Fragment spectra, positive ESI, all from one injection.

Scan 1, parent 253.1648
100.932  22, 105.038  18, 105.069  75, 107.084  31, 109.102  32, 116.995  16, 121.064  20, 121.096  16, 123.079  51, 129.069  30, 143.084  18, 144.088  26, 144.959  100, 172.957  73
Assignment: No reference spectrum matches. Formula: undetermined. Small ions: 121.096 C4H13N2O2+. Observed at 33.0 min.

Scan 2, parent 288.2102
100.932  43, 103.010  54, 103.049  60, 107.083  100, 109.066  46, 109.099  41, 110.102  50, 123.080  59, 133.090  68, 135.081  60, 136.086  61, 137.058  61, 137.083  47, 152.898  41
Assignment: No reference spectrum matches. Formula: undetermined. Small ions: 135.081 C9H11O+, 109.066 C7H9O+. Observed at 32.8 min.

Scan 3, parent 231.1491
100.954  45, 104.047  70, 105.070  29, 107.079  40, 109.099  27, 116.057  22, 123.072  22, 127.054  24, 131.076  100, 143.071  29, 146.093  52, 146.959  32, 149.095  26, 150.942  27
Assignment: Best ion formula, uncertain: C14H19N2O+. Some main peaks are unassigned, so the spectrum may be mixed. Observed at 33.0 min.

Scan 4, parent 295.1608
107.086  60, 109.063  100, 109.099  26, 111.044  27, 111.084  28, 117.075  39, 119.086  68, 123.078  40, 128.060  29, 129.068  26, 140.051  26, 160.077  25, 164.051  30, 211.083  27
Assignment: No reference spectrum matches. Formula: undetermined. Observed at 32.8 min.

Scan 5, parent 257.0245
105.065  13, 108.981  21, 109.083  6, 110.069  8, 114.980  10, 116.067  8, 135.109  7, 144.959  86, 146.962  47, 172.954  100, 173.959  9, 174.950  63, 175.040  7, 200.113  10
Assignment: Reads as inorganic or metal-containing ion. Estimated probability 0.80. Observed at 33.1 min.

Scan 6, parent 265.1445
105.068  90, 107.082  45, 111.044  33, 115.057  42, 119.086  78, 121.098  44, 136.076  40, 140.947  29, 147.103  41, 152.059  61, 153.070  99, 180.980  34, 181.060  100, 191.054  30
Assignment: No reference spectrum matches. Formula: undetermined. Losses from the precursor: C6H10O4 to 119.086. Small ions: 119.086 C9H11+. Observed at 32.9 min.

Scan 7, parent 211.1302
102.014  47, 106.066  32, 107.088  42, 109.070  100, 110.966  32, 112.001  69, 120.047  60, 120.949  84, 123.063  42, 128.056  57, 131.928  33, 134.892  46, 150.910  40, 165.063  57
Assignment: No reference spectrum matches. Formula: undetermined. Observed at 33.0 min.

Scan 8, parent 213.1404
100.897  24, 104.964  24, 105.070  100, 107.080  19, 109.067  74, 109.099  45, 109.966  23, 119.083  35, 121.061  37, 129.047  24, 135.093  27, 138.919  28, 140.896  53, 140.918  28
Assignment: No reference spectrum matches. Formula: undetermined. Losses from the precursor: C6H6 to 135.093. Small ions: 105.070 C8H9+. Observed at 32.9 min.

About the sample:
Listed for the study as a whole: rat, mouse
Mass spectrometer: 6530 QTOF/MS
Preparation in this study: Plasma samples from orally dosed animals analysed by LC-MS/MS on an Agilent 6530 QTOF.
Material: plasma
Time: 4 h
Project: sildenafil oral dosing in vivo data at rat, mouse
